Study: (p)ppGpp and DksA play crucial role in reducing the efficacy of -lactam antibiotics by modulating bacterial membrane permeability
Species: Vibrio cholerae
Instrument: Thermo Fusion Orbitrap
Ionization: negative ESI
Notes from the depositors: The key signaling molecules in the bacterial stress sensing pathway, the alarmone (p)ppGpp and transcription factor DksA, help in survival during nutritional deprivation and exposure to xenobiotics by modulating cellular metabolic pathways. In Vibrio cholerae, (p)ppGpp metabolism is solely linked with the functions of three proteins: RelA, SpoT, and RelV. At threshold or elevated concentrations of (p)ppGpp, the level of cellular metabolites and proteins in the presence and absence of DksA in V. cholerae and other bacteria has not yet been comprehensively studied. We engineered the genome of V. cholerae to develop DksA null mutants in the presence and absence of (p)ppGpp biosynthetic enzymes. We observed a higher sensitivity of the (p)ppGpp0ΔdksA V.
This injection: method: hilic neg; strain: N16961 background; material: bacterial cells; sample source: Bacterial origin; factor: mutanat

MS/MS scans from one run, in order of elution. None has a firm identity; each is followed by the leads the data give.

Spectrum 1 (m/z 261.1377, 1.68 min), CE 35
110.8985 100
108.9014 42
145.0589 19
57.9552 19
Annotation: Best ion formula, uncertain: C12H22ClN2O2-. This ion alone may not settle the call. Much of the strong signal is not assigned to this ion.

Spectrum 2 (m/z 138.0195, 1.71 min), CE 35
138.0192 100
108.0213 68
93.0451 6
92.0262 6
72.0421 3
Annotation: Tentatively 4-Nitrophenol, O=[N+]([O-])c1ccc(O)cc1 (C6H5NO3, [M-H]-).

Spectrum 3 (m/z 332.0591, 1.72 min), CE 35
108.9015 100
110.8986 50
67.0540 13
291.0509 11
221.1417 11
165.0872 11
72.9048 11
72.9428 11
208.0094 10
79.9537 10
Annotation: Likely inorganic or metal-containing ion.

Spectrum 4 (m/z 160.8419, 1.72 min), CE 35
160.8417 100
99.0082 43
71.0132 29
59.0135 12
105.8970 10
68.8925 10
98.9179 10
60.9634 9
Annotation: Unassigned.

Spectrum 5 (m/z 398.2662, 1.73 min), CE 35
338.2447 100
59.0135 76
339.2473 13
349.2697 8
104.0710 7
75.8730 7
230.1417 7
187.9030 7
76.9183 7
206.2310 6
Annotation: Best ion formula, uncertain: C20H36N3O5-.

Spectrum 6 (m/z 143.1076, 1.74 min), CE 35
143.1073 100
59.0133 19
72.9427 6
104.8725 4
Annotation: C8H15O2-; most likely C8H16O2 as [M-H]-. No structure assigned.
Chance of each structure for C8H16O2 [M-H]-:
- Hexyl acetate, CCCCCCOC(C)=O 25%
- not listed 75%
Peak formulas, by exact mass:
- 59.0133 C2H3O2- (C6H12 lost)
- 143.1073 C8H15O2- (precursor)

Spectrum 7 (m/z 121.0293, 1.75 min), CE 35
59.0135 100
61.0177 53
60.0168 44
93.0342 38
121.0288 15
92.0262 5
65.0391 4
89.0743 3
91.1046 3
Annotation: C7H5O2-; most likely C7H6O2 as [M-H]-. No structure assigned.

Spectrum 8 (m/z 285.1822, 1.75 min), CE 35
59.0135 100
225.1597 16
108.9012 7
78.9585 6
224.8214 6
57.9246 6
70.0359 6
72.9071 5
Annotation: Best ion formula, uncertain: C14H25N2O4-. This ion alone may not settle the call.
Peak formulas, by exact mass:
- 59.0135 C2H3O2-
- 225.1597 C12H21N2O2- (C2H4O2 lost)

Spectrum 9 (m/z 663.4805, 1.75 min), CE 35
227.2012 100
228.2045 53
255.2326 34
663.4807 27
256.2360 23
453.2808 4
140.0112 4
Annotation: Lipid PE 30:0 (C35H70NO8P, [M-H]-); chains and positions are not fixed. What was isolated is the M+1 isotope of that ion.

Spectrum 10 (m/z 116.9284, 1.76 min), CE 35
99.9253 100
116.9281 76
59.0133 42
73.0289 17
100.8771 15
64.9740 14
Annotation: Not annotated.

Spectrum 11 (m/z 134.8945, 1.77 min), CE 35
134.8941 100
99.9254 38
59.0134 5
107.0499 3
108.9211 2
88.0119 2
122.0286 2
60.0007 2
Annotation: No confident match or formula.

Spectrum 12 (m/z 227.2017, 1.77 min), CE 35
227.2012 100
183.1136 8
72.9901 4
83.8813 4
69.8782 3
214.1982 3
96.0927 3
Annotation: Best ion formula, uncertain: C14H27O2-. May be an in-source fragment.

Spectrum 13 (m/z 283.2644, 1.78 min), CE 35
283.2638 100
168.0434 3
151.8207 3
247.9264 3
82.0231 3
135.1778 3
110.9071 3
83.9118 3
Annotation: Best ion formula, uncertain: C18H35O2-.

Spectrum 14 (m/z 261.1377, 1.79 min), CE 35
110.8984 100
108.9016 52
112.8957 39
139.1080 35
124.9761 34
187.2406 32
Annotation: Best ion formula, uncertain: C12H22ClN2O2-. This ion alone may not settle the call. Much of the strong signal is not assigned to this ion.

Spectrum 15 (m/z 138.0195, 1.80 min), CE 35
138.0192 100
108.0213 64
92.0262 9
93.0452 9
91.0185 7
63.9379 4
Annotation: Tentatively 4-Nitrophenol, O=[N+]([O-])c1ccc(O)cc1 (C6H5NO3, [M-H]-).

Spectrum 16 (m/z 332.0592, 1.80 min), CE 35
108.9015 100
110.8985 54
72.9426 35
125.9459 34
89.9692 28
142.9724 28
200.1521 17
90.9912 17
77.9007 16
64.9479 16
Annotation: Likely inorganic or metal-containing ion.

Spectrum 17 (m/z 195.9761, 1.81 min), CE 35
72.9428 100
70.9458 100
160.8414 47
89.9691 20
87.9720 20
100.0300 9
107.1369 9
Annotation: Likely inorganic or metal-containing ion.

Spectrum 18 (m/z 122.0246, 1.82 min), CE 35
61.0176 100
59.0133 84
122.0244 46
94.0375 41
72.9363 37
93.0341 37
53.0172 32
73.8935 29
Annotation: Best ion formula, uncertain: C6H4NO2-. This scan alone may not settle the call.

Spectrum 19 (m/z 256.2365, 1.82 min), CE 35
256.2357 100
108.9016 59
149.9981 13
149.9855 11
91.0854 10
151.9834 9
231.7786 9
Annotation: Best ion formula, uncertain: C16H31O2-. What was isolated is the M+1 isotope of that ion.

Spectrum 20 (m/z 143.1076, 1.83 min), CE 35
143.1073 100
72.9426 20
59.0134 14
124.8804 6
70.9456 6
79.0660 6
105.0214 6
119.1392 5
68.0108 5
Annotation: Best ion formula, uncertain: C8H15O2-.

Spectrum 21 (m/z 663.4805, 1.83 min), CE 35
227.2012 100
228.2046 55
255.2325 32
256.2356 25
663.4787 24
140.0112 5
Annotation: Lipid PE 30:0 (C35H70NO8P, [M-H]-); chains and positions are not fixed. What was isolated is the M+1 isotope of that ion.

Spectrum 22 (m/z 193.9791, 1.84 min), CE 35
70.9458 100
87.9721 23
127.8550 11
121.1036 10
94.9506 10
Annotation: Likely inorganic or metal-containing ion.

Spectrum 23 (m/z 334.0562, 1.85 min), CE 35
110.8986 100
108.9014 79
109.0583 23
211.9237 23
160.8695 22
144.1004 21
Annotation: Likely inorganic or metal-containing ion.

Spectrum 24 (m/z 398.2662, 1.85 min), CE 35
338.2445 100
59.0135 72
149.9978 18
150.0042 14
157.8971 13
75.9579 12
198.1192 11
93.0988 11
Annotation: Best ion formula, uncertain: C20H36N3O5-. This scan alone may not settle the call.
Peak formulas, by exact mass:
- 59.0135 C2H3O2-
- 338.2445 C18H32N3O3- (C2H4O2 lost)

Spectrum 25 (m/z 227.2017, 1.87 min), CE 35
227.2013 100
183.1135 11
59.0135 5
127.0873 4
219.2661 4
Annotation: Best ion formula, uncertain: C14H27O2-. May be an in-source fragment.

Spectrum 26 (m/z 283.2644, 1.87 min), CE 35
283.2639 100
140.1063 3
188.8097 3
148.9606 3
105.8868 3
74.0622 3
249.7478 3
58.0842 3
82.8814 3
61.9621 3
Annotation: Best ion formula, uncertain: C18H35O2-.

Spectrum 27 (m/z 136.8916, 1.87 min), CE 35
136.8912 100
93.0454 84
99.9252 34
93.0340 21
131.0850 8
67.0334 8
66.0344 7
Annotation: No annotation.

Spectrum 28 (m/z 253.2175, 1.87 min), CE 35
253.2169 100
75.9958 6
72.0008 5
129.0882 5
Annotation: Best ion formula, uncertain: C16H29O2-. This scan alone may not settle the call.

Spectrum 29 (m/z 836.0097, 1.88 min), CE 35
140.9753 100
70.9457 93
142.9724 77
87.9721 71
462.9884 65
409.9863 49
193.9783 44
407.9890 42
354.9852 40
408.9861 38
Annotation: Likely multiply charged ion. This ion alone may not settle the call. The spectrum may be mixed.

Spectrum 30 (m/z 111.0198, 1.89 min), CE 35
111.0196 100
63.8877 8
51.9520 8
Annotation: Composition C4H3N2O2-; not identified further. This scan alone may not settle the call. The spectrum may be mixed.
